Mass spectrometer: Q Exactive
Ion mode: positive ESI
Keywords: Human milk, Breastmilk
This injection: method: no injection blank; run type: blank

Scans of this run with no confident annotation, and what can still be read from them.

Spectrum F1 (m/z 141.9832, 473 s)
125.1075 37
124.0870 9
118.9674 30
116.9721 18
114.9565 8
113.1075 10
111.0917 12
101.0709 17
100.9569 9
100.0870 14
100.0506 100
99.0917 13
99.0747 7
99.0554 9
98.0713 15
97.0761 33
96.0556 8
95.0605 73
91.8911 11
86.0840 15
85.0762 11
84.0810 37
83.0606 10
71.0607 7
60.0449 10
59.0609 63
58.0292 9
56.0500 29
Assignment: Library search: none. No formula scored well.

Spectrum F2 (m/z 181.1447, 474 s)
181.1448 16 C9H17N4+ (precursor)
165.0772 14
164.1182 20 C9H14N3+ (loss of NH3)
140.0820 29
139.0978 35 C6H11N4+ (loss of C3H6)
139.0615 16
138.1028 22 C7H12N3+ (loss of C2H5N)
137.0824 11 C6H9N4+ (loss of C3H8)
136.0870 21 C7H10N3+ (loss of C2H7N)
123.0918 25 C7H11N2+ (loss of C2H6N2)
123.0796 18 C6H9N3+•
122.0713 20 C6H8N3+ (loss of C3H9N)
116.9720 28
113.9638 12
112.0870 29 C5H10N3+ (loss of C4H7N)
112.0506 12
111.0918 11 C6H11N2+ (loss of C3H6N2)
110.0713 20 C5H8N3+ (loss of C4H9N)
109.0761 10 C6H9N2+ (loss of C3H8N2)
100.0506 100
99.0554 63
97.0761 18 C5H9N2+ (loss of C4H8N2)
95.0603 18 C5H7N2+ (loss of C4H10N2)
83.0242 42
70.0655 12 C4H8N+
67.0295 19 C3H3N2+
59.0609 14 C2H7N2+
58.0530 10
Assignment: Best ion formula, uncertain: C9H17N4+. The call may need more than this one scan.

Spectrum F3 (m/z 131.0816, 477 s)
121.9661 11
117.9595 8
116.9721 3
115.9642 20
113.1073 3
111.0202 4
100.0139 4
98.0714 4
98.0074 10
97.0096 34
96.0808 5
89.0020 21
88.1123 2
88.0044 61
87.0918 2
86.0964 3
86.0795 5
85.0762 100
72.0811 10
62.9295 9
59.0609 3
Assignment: Composition C5H11N2O2+; not identified further. A better scan would help confirm this. Much of the strong signal is not assigned to this ion.

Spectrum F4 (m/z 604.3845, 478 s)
264.1678 19
263.1644 100 C16H23O3+ from *CCOC(=O)CCc1cc(C)c(O)c(C(C)(C)C)c1
219.1382 7 C14H19O2+ from *C(=O)CCc1cc(C)c(O)c(C(C)(C)C)c1
208.1053 9
207.1017 74 C12H15O3+
178.1309 12
177.1275 98 C12H17O+ from *Cc1cc(C)c(O)c(C(C)(C)C)c1
163.0755 13 C10H11O2+
121.0648 18 C8H9O+
87.0442 46 C4H7O2+
Assignment: Likely Cc1cc(CCC(=O)OCCOCCOCCOC(=O)CCc2cc(C)c(O)c(C(C)(C)C)c2)cc(C(C)(C)C)c1O (C34H50O8, [M+NH4]+).
Chance of each structure for C34H50O8 [M+NH4]+: Cc1cc(CCC(=O)OCCOCCOCCOC(=O)CCc2cc(C)c(O)c(C(C)(C)C)c2)cc(C(C)(C)C)c1O, p=85%; none of these, p=15%

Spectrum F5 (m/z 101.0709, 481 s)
101.0711 7 C4H9N2O+ (precursor)
84.0810 8
83.0687 3
74.0968 9
72.0811 3
72.0686 9
60.0643 3
60.0449 7 C2H6NO+ (loss of C2H3N)
59.0609 100 C2H7N2+ (loss of C2H2O)
58.0657 14 C3H8N+ (loss of HNCO)
58.0531 8
56.0501 3
Assignment: C4H9N2O+; most likely C4H8N2O as [M+H]+. No structure assigned.

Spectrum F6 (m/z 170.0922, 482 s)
152.1185 10
142.0976 7 C6H12N3O+ (loss of CO)
139.0742 25 C6H9N3O+•
126.1028 8 C6H12N3+ (loss of CO2)
125.0711 11 C6H9N2O+ (loss of CH3NO)
124.0871 100 C6H10N3+ (loss of CH2O2)
114.1027 6 C5H12N3+ (loss of C2O2)
112.0869 8 C5H10N3+ (loss of C2H2O2)
112.0507 8 C4H6N3O+ (loss of C3H6O)
111.0918 33 C6H11N2+ (loss of CHNO2)
110.0713 10 C5H8N3+ (loss of C2H4O2)
100.1122 10
100.0869 15 C4H10N3+ (loss of C3H2O2)
98.0714 30 C4H8N3+ (loss of C3H4O2)
98.0476 44
97.0762 15 C5H9N2+ (loss of C2H3NO2)
97.0633 6
91.8920 12
89.0711 9 C3H9N2O+ (loss of C4H3NO)
87.0555 11 C3H7N2O+ (loss of C4H5NO)
85.0761 11 C4H9N2+ (loss of C3H3NO2)
84.0446 11 C4H6NO+ (loss of C3H6N2O)
83.0606 63 C4H7N2+ (loss of C3H5NO2)
74.0478 9
60.0449 7 C2H6NO+
59.0609 63 C2H7N2+
58.0657 8 C3H8N+
56.0501 22 C3H6N+
Assignment: C7H12N3O2+; most likely C7H11N3O2 as [M+H]+. No structure assigned.

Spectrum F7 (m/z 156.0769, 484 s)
140.1183 2
140.0774 3
139.0741 44 C6H9N3O+•
138.1028 6
138.0663 11 C6H8N3O+ (loss of H2O)
114.1028 8
114.0664 5 C4H8N3O+ (loss of C2H2O)
113.1073 2
112.0871 3
111.0918 7
111.0748 6
110.0714 100 C5H8N3+ histidine immonium
109.0762 3
99.0554 3
99.0510 2
98.0965 4
98.0476 62
97.0762 9 C5H9N2+ (loss of CHNO2)
91.8916 4
87.0918 3
87.0555 13 C3H7N2O+ (loss of C3H3NO)
86.0602 3
85.0762 3
72.0811 3
71.0607 2
70.0655 4
69.0451 47 C3H5N2+ (loss of C3H5NO2)
59.0609 4
Assignment: Likely histidine, NC(Cc1c[nH]cn1)C(=O)O (C6H9N3O2, [M+H]+).
Chance of each structure for C6H9N3O2 [M+H]+: histidine, NC(Cc1c[nH]cn1)C(=O)O, p=77%; none of these, p=23%

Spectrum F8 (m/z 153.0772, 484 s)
138.0663 4
137.1077 4
137.0904 4
136.0871 30
124.0872 3
113.0903 5
112.0870 100
112.0506 36 C4H6N3O+ (loss of C2H3N)
111.0918 32
111.0792 11
111.0666 16 C4H7N4+ (loss of C2H2O)
110.0714 26 C5H8N3+ (loss of HNCO)
109.0762 12
97.0762 6 C5H9N2+ (loss of CN2O)
95.0605 20 C5H7N2+ (loss of CH2N2O)
95.0241 3
85.0762 12 C4H9N2+ (loss of C2N2O)
85.0398 11 C3H5N2O+ (loss of C3H4N2)
83.0606 4
72.0811 3
72.0447 13 C3H6NO+ (loss of C3H3N3)
71.0607 11 C3H7N2+ (loss of C3H2N2O)
70.0655 21 C4H8N+ (loss of C2HN3O)
70.0404 13
69.0452 4
68.0499 7 C4H6N+ (loss of C2H3N3O)
59.0609 9 C2H7N2+ (loss of C4H2N2O)
58.0656 4
Assignment: Best ion formula, uncertain: C6H9N4O+.

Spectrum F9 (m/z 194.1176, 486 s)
194.1177 100 C11H16NO2+ (precursor)
178.1090 3
177.1135 3
154.1090 3
153.1136 3
152.1433 4
149.0823 5
137.0823 3
136.1202 3
136.0870 7
136.0474 3
135.1169 32 C10H15+ (loss of CHNO2)
135.0441 34 C8H7O2+ (loss of C3H9N)
133.0861 4
122.0965 5 C8H12N+ (loss of C3H4O2)
113.0823 3
112.0870 4
111.0918 3
110.0714 3
108.0809 3 C7H10N+ (loss of C4H6O2)
107.0857 4 C8H11+ (loss of C3H5NO2)
93.0700 8 C7H9+
89.0598 21
87.0443 8 C4H7O2+
73.0287 6 C3H5O2+
60.0449 8 C2H6NO+
59.0496 3 C3H7O+
58.0656 15 C3H8N+
Assignment: Composition C11H16NO2+; not identified further. A better scan would help confirm this.
Chance of each structure: 3,4-Methylenedioxy-N-methylamphetamine (MDMA), CNC(C)Cc1ccc2c(c1)OCO2 as [M+H]+, p=30%; 1,3-Benzodioxolylbutanamine, CCC(N)Cc1ccc2c(c1)OCO2 as [M+H]+, p=4%; (3-carboxyphenyl)methyl-trimethylazanium, C[N+](C)(C)Cc1cccc(C(=O)O)c1 as [M]+, p=3%; (4-carboxyphenyl)methyl-trimethylazanium, C[N+](C)(C)Cc1ccc(C(=O)O)cc1 as [M]+, p=3%; none of these, p=60%

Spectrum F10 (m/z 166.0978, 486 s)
166.0976 45 C8H12N3O+ (precursor)
150.1028 6
149.0825 3
149.0711 2
148.0870 10 C8H10N3+ (loss of H2O)
126.1026 3
125.0903 7
125.0823 37
125.0711 10 C6H9N2O+ (loss of C2H3N)
124.0871 100 C6H10N3+ (loss of C2H2O)
124.0506 3
123.0917 3
123.0788 2
122.0714 4 C6H8N3+ (loss of C2H4O)
111.0918 3
109.0762 6 C6H9N2+ (loss of C2H3NO)
107.0604 7 C6H7N2+ (loss of C2H5NO)
107.0493 5 C7H7O+ (loss of CH5N3)
98.0714 3
97.0761 3
85.0762 2
84.0639 3
83.0606 37 C4H7N2+ (loss of C4H5NO)
83.0242 14 C3H3N2O+ (loss of C5H9N)
81.0449 3
70.0654 3
59.0609 21 C2H7N2+
56.0500 3
Assignment: C8H12N3O+; most likely C8H11N3O as [M+H]+. No structure assigned.
Chance of each structure for C8H11N3O [M+H]+: N-(2,5-dimethylpyrimidin-4-yl)acetamide, CC(=O)Nc1nc(C)ncc1C (in silico), p=9%; CC(=O)Nc1cnc(C)nc1C (in silico), p=4%; CC(=O)Nc1nc(C)cnc1C (in silico), p=4%; none of these, p=83%

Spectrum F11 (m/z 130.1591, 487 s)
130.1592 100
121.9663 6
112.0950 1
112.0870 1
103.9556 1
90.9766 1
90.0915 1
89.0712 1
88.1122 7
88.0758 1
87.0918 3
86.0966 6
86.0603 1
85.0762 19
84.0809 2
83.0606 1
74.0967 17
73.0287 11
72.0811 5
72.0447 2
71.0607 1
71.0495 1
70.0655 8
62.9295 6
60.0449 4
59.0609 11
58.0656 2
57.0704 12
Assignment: Composition C8H20N+; not identified further.

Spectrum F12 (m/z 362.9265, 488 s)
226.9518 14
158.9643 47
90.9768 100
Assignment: Likely salt cluster ion: C5H5O10Na6+.

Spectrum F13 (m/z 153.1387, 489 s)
153.1388 100 C9H17N2+ (precursor)
138.0665 2
136.0871 7
136.0758 5
136.0507 1
134.0602 3
124.0871 8
124.0758 2
113.1073 2 C6H13N2+ (loss of C3H4)
112.0870 21
112.0508 2
111.0918 9 C6H11N2+ (loss of C3H6)
111.0789 2
111.0667 3
110.0715 4
109.0762 4 C6H9N2+ (loss of C3H8)
107.0605 1
97.0761 2 C5H9N2+ (loss of C4H8)
95.0605 7 C5H7N2+ (loss of C4H10)
85.0761 4 C4H9N2+ (loss of C5H8)
83.0605 4 C4H7N2+ (loss of C5H10)
71.0606 2 C3H7N2+ (loss of C6H10)
70.0655 5 C4H8N+ (loss of C5H9N)
69.0450 3 C3H5N2+ (loss of C6H12)
68.0499 2 C4H6N+ (loss of C5H11N)
59.0734 8
59.0609 2 C2H7N2+ (loss of C7H10)
58.0657 9 C3H8N+ (loss of C6H9N)
Assignment: Best ion formula, uncertain: C9H17N2+.

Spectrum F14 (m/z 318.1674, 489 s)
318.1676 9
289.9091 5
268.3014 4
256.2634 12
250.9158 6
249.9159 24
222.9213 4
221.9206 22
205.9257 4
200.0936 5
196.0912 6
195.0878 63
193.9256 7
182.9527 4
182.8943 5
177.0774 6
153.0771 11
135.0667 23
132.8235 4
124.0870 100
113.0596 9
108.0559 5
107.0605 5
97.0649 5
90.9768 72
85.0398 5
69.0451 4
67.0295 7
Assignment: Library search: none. No formula scored well. Small ions: 153.0771 C6H9N4O+, 135.0667 C6H7N4+, 124.0870 C6H10N3+, 113.0596 C6H9O2+, 107.0605 C6H7N2+, 97.0649 C6H9O+, 85.0398 C3H5N2O+, 67.0295 C3H3N2+.

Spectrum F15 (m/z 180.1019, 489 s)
180.1018 100 C10H14NO2+ (precursor)
164.0820 9
162.0914 26 C10H12NO+ (loss of H2O)
155.9752 9
153.9809 13
140.0683 29
139.9881 9
139.0983 10
138.0910 9 C8H12NO+ (loss of C2H2O)
123.0804 18 C8H11O+ (loss of C2H3NO)
123.0440 8 C7H7O2+ (loss of C3H7N)
122.0714 9
120.0810 19 C8H10N+ (loss of C2H4O2)
112.9667 10
111.9684 13
109.0843 9
108.0809 61 C7H10N+ (loss of C3H4O2)
96.9953 8
91.8914 9
73.0287 44 C3H5O2+
61.0630 8
60.9987 6
60.0813 6 C3H10N+
59.9712 5
Assignment: C10H14NO2+; most likely C10H13NO2 as [M+H]+. No structure assigned.
Chance of each structure for C10H13NO2 [M+H]+: 5-(3-hydroxypropionyl)-2,3-dihydro-1H-pyrrolizine, O=C(CCO)c1ccc2n1CCC2, p=12%; 3-hydroxy-N-(4-methylphenyl)propanamide, Cc1ccc(NC(=O)CCO)cc1, p=4%; none of these, p=84%

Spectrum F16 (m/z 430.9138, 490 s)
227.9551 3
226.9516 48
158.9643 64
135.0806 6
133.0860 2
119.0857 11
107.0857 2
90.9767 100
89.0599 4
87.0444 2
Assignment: Likely salt cluster ion: C6H6O12Na7+.

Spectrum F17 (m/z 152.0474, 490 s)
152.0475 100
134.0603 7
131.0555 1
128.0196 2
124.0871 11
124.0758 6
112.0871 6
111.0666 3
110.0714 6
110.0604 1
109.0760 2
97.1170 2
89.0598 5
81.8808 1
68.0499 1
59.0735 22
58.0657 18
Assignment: Composition C6H11KNO+; not identified further. Another ion of the same compound would help confirm this.

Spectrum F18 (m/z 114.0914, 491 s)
114.0915 100 C6H12NO+ (precursor)
102.8883 1
96.0809 1 C6H10N+ (loss of H2O)
86.0602 9 C4H8NO+ (loss of C2H4)
79.0545 1 C6H7+ (loss of H2O + NH3)
74.0968 7
74.0604 1 C3H8NO+ (loss of C3H4)
73.0763 3
72.0811 2 C4H10N+ (loss of C2H2O)
70.0655 1 C4H8N+ (loss of C2H4O)
69.0704 1 C5H9+ (loss of CH3NO)
69.0451 6
69.0339 1 C4H5O+ (loss of C2H7N)
67.0296 1
59.0608 1
58.0657 1 C3H8N+ (loss of C3H4O)
57.0340 1 C3H5O+ (loss of C3H7N)
56.0500 1 C3H6N+ (loss of C3H6O)
Assignment: C6H12NO+; most likely C6H11NO as [M+H]+. No structure assigned.
Chance of each structure for C6H11NO [M+H]+: Caprolactam, OC1=NCCCCC1, p=23%; 4-(ethylamino)but-3-en-2-one, CCNC=CC(C)=O, p=11%; 4-iminohexan-2-one, CCC(=N)CC(C)=O, p=8%; none of these, p=58%

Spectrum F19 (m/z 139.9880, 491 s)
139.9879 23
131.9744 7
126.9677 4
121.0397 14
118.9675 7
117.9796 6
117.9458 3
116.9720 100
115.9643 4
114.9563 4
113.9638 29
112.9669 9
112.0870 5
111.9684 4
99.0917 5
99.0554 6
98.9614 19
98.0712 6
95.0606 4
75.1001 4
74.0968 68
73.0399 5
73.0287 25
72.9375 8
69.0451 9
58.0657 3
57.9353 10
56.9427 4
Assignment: Reads as inorganic or metal-containing ion. A better scan would help confirm this.
